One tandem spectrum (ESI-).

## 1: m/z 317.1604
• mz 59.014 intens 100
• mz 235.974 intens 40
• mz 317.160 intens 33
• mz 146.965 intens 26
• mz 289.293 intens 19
Best ion formula, uncertain: C15H25O7-. A better scan would help confirm this. The spectrum may be mixed. Observed at 1349 s. Energy setting: 30.
Peak assignments: 59.014 C2H3O2-; 317.160 precursor

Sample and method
Organism: Caenorhabditis elegans
Instrument: Thermo Orbitrap ID-X Tribrid
Preparation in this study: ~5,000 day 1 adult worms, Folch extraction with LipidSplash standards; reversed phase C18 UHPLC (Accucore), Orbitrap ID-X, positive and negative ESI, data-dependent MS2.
Run details: method: negative mode lipidomics, C18; material: whole worms (day 1 adults); genotype: osm-8(dr170) mutant; time: day 1 adult; medium: NGM plates with OP50, 51 mM NaCl
Dataset: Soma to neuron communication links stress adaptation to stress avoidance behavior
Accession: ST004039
